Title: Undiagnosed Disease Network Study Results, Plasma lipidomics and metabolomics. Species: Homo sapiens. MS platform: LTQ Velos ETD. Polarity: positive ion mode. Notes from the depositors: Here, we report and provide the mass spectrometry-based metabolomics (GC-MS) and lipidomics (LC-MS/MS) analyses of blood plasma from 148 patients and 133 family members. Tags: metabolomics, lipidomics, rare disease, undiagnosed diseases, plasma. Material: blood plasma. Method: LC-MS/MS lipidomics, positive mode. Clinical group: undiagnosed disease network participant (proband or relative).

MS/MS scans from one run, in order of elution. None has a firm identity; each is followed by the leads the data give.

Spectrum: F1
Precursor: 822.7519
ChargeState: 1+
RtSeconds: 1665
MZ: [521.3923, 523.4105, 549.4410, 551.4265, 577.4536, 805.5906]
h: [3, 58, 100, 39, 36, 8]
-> Ion formula probably C51H100NO6+. A better scan would help confirm this. Some main peaks are unassigned, so the spectrum may be mixed.

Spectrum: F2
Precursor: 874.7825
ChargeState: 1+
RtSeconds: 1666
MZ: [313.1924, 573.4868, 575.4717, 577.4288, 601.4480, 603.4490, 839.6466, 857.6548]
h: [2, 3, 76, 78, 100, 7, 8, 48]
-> Ion formula probably C55H104NO6+.

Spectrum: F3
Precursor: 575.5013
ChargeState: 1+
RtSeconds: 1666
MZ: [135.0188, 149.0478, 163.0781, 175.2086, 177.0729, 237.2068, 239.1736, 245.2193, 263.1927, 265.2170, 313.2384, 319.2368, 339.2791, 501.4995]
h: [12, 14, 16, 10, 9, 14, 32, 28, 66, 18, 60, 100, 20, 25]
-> Ion formula C37H67O4+; adduct and structure open. A better scan would help confirm this. Some main peaks are unassigned, so the spectrum may be mixed.

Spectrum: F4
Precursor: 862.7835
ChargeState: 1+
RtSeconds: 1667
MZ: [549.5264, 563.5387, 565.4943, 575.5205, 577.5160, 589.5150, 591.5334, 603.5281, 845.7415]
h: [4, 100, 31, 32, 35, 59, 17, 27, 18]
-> C54H104NO6+; most likely C54H100O6 as [M+NH4]+. No structure assigned.

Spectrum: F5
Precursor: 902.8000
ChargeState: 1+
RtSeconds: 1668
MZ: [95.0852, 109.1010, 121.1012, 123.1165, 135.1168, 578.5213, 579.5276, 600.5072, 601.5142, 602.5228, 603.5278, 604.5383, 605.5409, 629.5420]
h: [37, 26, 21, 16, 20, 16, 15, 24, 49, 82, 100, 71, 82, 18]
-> Small ions: 135.1168 C10H15+, 123.1165 C9H15+, 121.1012 C9H13+, 109.1010 C8H13+, 95.0852 C7H11+. No confident formula. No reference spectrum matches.

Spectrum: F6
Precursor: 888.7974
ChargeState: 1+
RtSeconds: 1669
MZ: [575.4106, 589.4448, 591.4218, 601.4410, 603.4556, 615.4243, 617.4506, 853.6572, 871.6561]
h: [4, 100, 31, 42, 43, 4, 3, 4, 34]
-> Ion formula C56H106NO6+; adduct and structure open. A better scan would help confirm this. Some main peaks are unassigned, so the spectrum may be mixed.

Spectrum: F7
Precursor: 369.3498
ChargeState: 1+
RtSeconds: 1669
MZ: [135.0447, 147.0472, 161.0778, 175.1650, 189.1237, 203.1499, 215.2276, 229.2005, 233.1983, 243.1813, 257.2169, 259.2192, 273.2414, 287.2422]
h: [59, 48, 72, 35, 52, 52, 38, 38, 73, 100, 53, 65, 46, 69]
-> Ion formula probably C27H45+. A better scan would help confirm this. Some main peaks are unassigned, so the spectrum may be mixed.

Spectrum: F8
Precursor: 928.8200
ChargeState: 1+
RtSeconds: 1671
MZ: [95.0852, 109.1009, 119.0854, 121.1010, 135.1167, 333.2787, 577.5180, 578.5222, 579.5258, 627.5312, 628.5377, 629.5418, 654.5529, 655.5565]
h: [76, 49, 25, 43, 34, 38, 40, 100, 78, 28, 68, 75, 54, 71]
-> Ion formula C59H108NO6+; adduct and structure open. What was isolated is the M+2 isotope of that ion.

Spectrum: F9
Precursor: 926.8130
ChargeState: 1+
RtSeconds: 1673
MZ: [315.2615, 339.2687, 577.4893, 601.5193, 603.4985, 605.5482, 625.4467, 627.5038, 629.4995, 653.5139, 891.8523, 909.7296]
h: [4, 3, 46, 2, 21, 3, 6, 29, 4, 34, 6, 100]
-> Ion formula probably C59H108NO6+. Some main peaks are unassigned, so the spectrum may be mixed.

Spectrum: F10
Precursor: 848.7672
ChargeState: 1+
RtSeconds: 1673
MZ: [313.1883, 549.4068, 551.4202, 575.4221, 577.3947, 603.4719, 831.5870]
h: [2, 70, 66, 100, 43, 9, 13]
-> Ion formula probably C53H102NO6+. Some main peaks are unassigned, so the spectrum may be mixed.

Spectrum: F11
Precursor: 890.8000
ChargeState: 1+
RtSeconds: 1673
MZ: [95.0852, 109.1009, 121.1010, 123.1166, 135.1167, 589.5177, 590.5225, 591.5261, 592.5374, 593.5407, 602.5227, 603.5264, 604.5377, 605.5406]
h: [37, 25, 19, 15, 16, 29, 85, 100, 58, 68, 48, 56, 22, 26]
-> Ion formula probably C56H106NO6+. What was isolated is the M+2 isotope of that ion.

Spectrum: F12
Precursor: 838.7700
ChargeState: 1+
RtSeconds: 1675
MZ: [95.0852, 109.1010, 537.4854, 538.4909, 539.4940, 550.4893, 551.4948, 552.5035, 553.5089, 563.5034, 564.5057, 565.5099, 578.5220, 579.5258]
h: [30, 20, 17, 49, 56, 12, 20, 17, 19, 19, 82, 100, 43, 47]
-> Ion formula probably C52H102NO6+. What was isolated is the M+2 isotope of that ion.

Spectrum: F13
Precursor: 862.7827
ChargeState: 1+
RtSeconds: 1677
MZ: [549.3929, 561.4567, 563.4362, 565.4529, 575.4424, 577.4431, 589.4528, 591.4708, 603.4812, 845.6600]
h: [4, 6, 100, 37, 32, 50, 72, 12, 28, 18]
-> Ion formula probably C54H104NO6+. A better scan would help confirm this. Some main peaks are unassigned, so the spectrum may be mixed.

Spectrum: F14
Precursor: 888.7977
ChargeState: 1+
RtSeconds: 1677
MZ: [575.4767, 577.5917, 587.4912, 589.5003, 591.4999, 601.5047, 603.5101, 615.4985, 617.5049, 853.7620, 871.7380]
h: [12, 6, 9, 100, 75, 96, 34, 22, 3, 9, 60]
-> Ion formula C56H106NO6+; adduct and structure open. A better scan would help confirm this. Some main peaks are unassigned, so the spectrum may be mixed.

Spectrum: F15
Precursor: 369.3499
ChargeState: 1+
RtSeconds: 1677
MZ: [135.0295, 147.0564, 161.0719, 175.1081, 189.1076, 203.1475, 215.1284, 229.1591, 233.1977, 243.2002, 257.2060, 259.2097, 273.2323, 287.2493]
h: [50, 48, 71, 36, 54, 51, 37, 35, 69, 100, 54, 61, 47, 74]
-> Ion formula C27H45+; adduct and structure open. A better scan would help confirm this. Some main peaks are unassigned, so the spectrum may be mixed.
